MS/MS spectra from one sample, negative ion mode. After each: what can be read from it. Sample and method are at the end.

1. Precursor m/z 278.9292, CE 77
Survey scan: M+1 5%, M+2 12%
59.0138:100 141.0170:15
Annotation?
Reads as salt cluster ion (C4H6O8ClNaK-). Confidence 0.97. RT = 6.1 min

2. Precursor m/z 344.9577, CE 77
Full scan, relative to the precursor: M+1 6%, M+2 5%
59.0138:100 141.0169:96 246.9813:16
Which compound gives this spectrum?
Losses from the precursor: H3PO4 to 246.9813. Fragments with one fitting formula: 59.0138 C2H3O2-. RT = 6.2 min

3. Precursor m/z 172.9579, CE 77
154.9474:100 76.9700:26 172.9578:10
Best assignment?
Reads as inorganic or metal-containing ion. Confidence 0.80. RT = 6.1 min

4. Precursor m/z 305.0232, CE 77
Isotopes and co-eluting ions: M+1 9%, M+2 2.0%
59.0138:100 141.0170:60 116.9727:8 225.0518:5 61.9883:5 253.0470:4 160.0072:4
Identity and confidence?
Reads as salt cluster ion (C8H12O8Na3-). This scan alone may not settle the call. Confidence 0.95. RT = 6.2 min

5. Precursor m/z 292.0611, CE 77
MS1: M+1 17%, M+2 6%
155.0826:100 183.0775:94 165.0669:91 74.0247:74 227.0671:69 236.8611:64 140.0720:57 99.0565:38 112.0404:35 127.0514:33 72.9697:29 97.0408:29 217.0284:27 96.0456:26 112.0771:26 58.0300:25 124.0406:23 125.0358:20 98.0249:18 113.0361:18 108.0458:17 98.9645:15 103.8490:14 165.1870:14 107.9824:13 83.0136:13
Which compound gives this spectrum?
Tentative composition C9H14N3O6S-. Confidence 0.80. RT = 6.1 min.
Fragment ions: 227.0671: C9H11N2O5-; 217.0284: C7H9N2O4S-; 183.0775: C8H11N2O3-; 165.0669: C8H9N2O2-; 155.0826: C7H11N2O2-; 140.0720: C7H10NO2-; 127.0514: C5H7N2O2-; 125.0358: C5H5N2O2-; 124.0406: C6H6NO2-; 113.0361: C4H5N2O2-; 112.0771: C6H10NO-; 112.0404: C5H6NO2-; 108.0458: C6H6NO-; 99.0565: C4H7N2O-; 98.0249: C4H4NO2-; 97.0408: C4H5N2O-; 96.0456: C5H6NO-; 83.0136: C4H3O2-; 74.0247: C2H4NO2-; 58.0300: C2H4NO-

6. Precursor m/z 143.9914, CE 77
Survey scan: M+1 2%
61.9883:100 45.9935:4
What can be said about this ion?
Reads as salt cluster ion (C2H3NO5Na-). This scan alone may not settle the call. Confidence 0.95. RT = 6.2 min

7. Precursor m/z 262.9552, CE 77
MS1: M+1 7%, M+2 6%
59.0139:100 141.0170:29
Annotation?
Reads as salt cluster ion (C4H6O8ClNa2-). Confidence 0.97. RT = 6.2 min

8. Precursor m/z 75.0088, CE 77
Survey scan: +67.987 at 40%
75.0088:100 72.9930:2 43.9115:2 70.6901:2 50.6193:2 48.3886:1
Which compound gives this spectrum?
The ion is C2H3O3-. This scan alone may not settle the call. RT = 6.2 min

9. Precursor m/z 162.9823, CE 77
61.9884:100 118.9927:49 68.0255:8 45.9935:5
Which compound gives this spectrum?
Tentative composition C3F5O2-. This spectrum alone may not be enough to confirm it. Some main peaks are unassigned, so the spectrum may be mixed. The spectrum may be mixed. RT = 6.1 min

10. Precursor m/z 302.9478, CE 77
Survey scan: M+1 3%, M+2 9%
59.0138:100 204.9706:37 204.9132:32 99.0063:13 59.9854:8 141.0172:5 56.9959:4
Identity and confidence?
Losses from the precursor: H3PO4 to 204.9706. Fragments with one fitting formula: 59.0138 C2H3O2-. RT = 6.2 min

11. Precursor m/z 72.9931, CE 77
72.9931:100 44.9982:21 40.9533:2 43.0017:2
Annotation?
The ion is C2HO3-. Possibly formed in the source. Confidence 1.00. The spectrum may be mixed. RT = 6.2 min.
Fragment ions: 72.9931: C2HO3- (precursor); 44.9982: CHO2-

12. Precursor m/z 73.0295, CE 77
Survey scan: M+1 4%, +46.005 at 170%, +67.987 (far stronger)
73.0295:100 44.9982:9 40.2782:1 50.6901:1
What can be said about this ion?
The ion is C3H5O2-. This scan alone may not settle the call. Confidence 0.98. RT = 6.1 min.
Possible structures for C3H6O2 [M-H]- (probability): 0.29 propionate, CCC(=O)O; 0.71 not listed
Fragment ions: 73.0295: C3H5O2- (precursor); 44.9982: CHO2-

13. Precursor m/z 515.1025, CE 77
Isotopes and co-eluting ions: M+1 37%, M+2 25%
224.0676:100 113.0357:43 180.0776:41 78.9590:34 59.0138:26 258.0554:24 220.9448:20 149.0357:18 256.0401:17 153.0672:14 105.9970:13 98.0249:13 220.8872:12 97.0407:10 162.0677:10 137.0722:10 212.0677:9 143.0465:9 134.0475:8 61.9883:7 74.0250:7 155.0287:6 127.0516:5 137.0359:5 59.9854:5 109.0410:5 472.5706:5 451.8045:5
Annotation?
Tentative composition C18H23N6O8S2-. Confidence 0.56. RT = 6.2 min.
Fragment ions: 224.0676: C9H10N3O4-; 212.0677: C8H10N3O4-; 180.0776: C8H10N3O2-; 162.0677: C8H8N3O-; 155.0287: C6H7N2OS-; 153.0672: C7H9N2O2-; 149.0357: C7H5N2O2-; 143.0465: C5H7N2O3-; 137.0722: C7H9N2O-; 137.0359: C6H5N2O2-; 134.0475: C5H4N5-; 127.0516: C5H7N2O2-; 113.0357: C4H5N2O2-; 109.0410: C5H5N2O-; 105.9970: C2H4NO2S-; 98.0249: C4H4NO2-; 97.0407: C4H5N2O-; 74.0250: C2H4NO2-; 59.0138: C2H3O2-

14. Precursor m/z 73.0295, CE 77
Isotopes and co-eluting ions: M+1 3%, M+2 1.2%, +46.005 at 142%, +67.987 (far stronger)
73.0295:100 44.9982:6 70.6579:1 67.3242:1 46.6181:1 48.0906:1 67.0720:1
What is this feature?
The ion is C3H5O2-. Confidence 1.00. RT = 6.2 min.
Possible structures for C3H6O2 [M-H]- (probability): 0.10 propionate, CCC(=O)O; 0.04 Hydroxyacetone, CC(=O)CO; 0.86 not listed
Fragment ions: 73.0295: C3H5O2- (precursor); 44.9982: CHO2-

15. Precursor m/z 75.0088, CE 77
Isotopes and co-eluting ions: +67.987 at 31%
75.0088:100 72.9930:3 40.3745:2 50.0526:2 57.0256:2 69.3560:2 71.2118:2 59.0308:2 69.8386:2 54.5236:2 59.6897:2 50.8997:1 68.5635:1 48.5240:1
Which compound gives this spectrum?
Likely formula C2H4O3 ([M-H]-, ion C2H3O3-). RT = 6.1 min

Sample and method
Organism: Mus musculus
Mass spectrometer: Thermo orbitrap exploris 240
Preparation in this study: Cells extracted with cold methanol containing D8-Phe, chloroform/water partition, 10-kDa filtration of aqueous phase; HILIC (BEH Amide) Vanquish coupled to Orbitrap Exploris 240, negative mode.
Sample: genotype: MBC knockout; material: differentiated brown adipocytes; treatment: 13C-labelled BCAA (Leu, Ile, Val) tracer; time: 24 h; chromatography: HILIC; ACQUITY UPLC BEH Amide (100 × 2.1mm, 1.7um)
Project: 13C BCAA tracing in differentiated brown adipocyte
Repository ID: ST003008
